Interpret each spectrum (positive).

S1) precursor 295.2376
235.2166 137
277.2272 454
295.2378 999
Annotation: C17H31N2O2+; most likely C17H30N2O2 as [M+H]+. No structure assigned. Elutes at 12.0 min.

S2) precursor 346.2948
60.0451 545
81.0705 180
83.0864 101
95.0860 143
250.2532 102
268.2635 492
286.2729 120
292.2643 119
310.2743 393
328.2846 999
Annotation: C19H40NO4+; most likely C19H39NO4 as [M+H]+. No structure assigned. Confidence 0.98. Elutes at 12.1 min.
Fragment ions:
  328.2846 C19H38NO3+ (H2O lost)
  310.2743 C19H36NO2+ (2 H2O lost)
  292.2643 C19H34NO+ (3 H2O lost)
  268.2635 C17H34NO+ (C2H6O3 lost)
  250.2532 C17H32N+ (C2H8O4 lost)
  95.0860 C7H11+
  83.0864 C6H11+
  81.0705 C6H9+
  60.0451 C2H6NO+

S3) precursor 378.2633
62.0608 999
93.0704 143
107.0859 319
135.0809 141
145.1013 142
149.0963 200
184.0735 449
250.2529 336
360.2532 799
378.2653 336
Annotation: Mass differences fit H2O to 360.2532. Fragments with one fitting formula: 149.0963 C10H13O+, 145.1013 C11H13+, 135.0809 C9H11O+, 107.0859 C8H11+, 93.0704 C7H9+. Elutes at 12.2 min.

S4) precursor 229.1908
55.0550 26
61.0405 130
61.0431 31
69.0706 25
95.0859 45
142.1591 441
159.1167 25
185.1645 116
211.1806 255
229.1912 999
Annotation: C12H25N2O2+; most likely C12H24N2O2 as [M+H]+. No structure assigned. Confidence 0.73. Elutes at 12.1 min.
Fragment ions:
  229.1912 precursor
  211.1806 C12H23N2O+ (H2O lost)
  185.1645 C10H21N2O+ (C2H4O lost)
  142.1591 C9H20N+ (C3H5NO2 lost)
  95.0859 C7H11+
  69.0706 C5H9+
  55.0550 C4H7+

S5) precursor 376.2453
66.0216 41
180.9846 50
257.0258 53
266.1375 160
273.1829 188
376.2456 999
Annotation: Best ion formula, uncertain: C20H35NNaO4+. Confidence 0.81. Elutes at 12.2 min.
Fragment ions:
  376.2456 precursor
  273.1829 C16H26NaO2+
  266.1375 C12H21NNaO4+

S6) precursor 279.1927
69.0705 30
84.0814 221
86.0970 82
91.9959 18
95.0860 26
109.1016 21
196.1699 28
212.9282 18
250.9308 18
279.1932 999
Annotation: Fragments with one fitting formula: 109.1016 C8H13+, 95.0860 C7H11+, 86.0970 C5H12N+, 84.0814 C5H10N+, 69.0705 C5H9+. Commonly read as 86.0970 (leucine or isoleucine immonium), 84.0814 (lysine or pipecolate immonium), though other structures fit. Elutes at 12.1 min.

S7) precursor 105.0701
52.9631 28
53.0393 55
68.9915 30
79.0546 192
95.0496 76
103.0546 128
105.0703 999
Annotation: Composition C8H9+; not identified further. Elutes at 12.1 min.

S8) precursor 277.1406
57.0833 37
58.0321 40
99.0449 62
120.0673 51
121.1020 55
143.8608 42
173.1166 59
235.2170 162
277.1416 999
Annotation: Composition C14H22NaO4+; not identified further. Another ion of the same compound would help confirm this. Elutes at 12.0 min.

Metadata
Organism or sample type: Caenorhabditis elegans
Acquired on: Q Exactive HF
Study design: Comparative metabolomics of C. elegans mutants lacking lysosome-related organelles (glo-1) or carboxylesterases (cest genes) against wild type, to find which modular ascarosides and glucosides depend on them. Worm body (endo) and spent medium (exo) extracts were analysed.
This injection: material: spent medium (exo-metabolome); genotype: wild type (N2); method: MS2 acquisition: top5
Dataset: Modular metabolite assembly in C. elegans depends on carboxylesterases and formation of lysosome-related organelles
